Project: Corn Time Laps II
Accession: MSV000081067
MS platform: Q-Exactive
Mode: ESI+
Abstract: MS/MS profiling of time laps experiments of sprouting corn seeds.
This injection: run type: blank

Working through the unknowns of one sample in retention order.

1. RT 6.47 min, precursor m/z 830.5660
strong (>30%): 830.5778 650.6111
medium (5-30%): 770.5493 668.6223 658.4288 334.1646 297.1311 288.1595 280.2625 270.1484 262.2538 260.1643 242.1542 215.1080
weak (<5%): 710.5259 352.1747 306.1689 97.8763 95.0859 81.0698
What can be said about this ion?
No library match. No formula scored well. Fragments with one fitting formula: 95.0859 C7H11+, 81.0698 C6H9+.

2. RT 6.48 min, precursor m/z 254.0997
strong (>30%): 172.0968 [C8H14NO3+] 87.0441 [C4H7O2+]
medium (5-30%): 254.0995 [C10H17NNaO5+ (precursor)] 194.0788 [C8H13NNaO3+]
What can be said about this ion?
[M+Na]+ of C10H17NO5; best candidate, uncertain: 2-[acetyl(2-acetyloxyethyl)amino]ethyl acetate, CC(=O)OCCN(CCOC(C)=O)C(C)=O. Class: Carboxylic acids and derivatives. Estimated probability 0.65.
Ranked candidates for C10H17NO5 [M+Na]+: 2-[acetyl(2-acetyloxyethyl)amino]ethyl acetate, CC(=O)OCCN(CCOC(C)=O)C(C)=O (0.65); other (0.35)

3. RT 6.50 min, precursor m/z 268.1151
strong (>30%): 186.1125 [C9H16NO3+] 172.0969 [C8H14NO3+] 101.0597 [C5H9O2+] 90.9766 87.0441 [C4H7O2+]
medium (5-30%): 268.1148 [C11H19NNaO5+ (precursor)] 158.9645
weak (<5%): 194.0791
Identity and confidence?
Likely formula C11H19NO5 ([M+Na]+, ion C11H19NNaO5+). This ion alone may not settle the call. Estimated probability 0.72.

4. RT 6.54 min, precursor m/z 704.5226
strong (>30%): 575.5035 [C37H67O4+]
medium (5-30%): 123.1170 [C9H15+] 109.1010 [C8H13+] 95.0856 [C7H11+] 83.0856 [C6H11+] 81.0699 [C6H9+]
weak (<5%): 137.1322 85.1013 [C6H13+]
Annotation?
Tentatively CCCCCC=CCC=CCCCCCCCC(=O)OC(COC(=O)CCCCCCCCCCCCCCC)COP(=O)(O)OC or a related isomer (C38H71O8P, [M+NH4]+). Class: Glycerophospholipids. Estimated probability 0.54.
Ranked candidates for C38H71O8P [M+NH4]+: CCCCCC=CCC=CCCCCCCCC(=O)OC(COC(=O)CCCCCCCCCCCCCCC)COP(=O)(O)OC (0.54); CCCCCC=CCC=CCCCCCCCC(=O)OCC(COP(=O)(O)OC)OC(=O)CCCCCCCCCCCCCCC (in silico) (0.04); CCCCCC=CCCCCCCCC(=O)OCC(COP(=O)(O)OC)OC(=O)CCCCCCCC=CCCCCCCCCC (0.03); other (0.39)

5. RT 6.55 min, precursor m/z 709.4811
strong (>30%): 641.5117 597.4833 134.9818 [CH5NaO4P+]
medium (5-30%): 709.4772 [C38H71NaO8P+ (precursor)] 663.8640 575.5061 [C37H67O4+] 528.9420 140.1801 95.0855 [C7H11+] 91.9254 81.0700 [C6H9+]
What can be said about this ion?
Tentatively CCCCCC=CCC=CCCCCCCCC(=O)OC(COC(=O)CCCCCCCCCCCCCCC)COP(=O)(O)OC or a related isomer (C38H71O8P, [M+Na]+). A better scan would help confirm this. Estimated probability 0.60.
Ranked candidates for C38H71O8P [M+Na]+: CCCCCC=CCC=CCCCCCCCC(=O)OC(COC(=O)CCCCCCCCCCCCCCC)COP(=O)(O)OC (0.18); CCCC=CCC=CCCCCCCCC(=O)OC(COC(=O)CCCCCCCCCCCCCCCCC)COP(=O)(O)OC (0.08); CCCCCCC=CCC=CCCCCCCCC(=O)OC(COC(=O)CCCCCCCCCCCCCC)COP(=O)(O)OC (0.04); CCCCCC=CCC=CCCCCCCCCCC(=O)OC(COC(=O)CCCCCCCCCCCCC)COP(=O)(O)OC (0.04); CCCCCCC=CCC=CCCCCCCCCCC(=O)OC(COC(=O)CCCCCCCCCCCC)COP(=O)(O)OC (0.03); other (0.63)

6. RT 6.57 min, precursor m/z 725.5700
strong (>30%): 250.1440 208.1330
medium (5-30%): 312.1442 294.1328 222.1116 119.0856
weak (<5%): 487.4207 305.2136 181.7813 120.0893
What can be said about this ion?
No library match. Ranked ion formulas (unconfirmed): C41H77N2O8+ (score 0.10, explains 95%). Fragments with one fitting formula: 119.0856 C9H11+.

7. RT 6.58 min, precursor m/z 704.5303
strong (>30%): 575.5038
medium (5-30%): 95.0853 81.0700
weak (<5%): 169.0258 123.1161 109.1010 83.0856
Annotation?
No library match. Ranked ion formulas (unconfirmed): C38H74NO10+ (score 0.75, explains 79%). If C38H74NO10+: fragment formulas: 575.5038 C37H67O4+, 123.1161 C9H15+, 109.1010 C8H13+, 95.0853 C7H11+, 81.0700 C6H9+.

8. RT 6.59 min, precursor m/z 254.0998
strong (>30%): 172.0969 [C8H14NO3+] 87.0441 [C4H7O2+]
medium (5-30%): 254.0996 [C10H17NNaO5+ (precursor)] 194.0784 [C8H13NNaO3+]
weak (<5%): 186.1126 86.0601
Best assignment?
[M+Na]+ of C10H17NO5; best candidate, uncertain: 2-[acetyl(2-acetyloxyethyl)amino]ethyl acetate, CC(=O)OCCN(CCOC(C)=O)C(C)=O. Class: Carboxylic acids and derivatives. Estimated probability 0.65.
Ranked candidates for C10H17NO5 [M+Na]+: 2-[acetyl(2-acetyloxyethyl)amino]ethyl acetate, CC(=O)OCCN(CCOC(C)=O)C(C)=O (0.65); other (0.35)
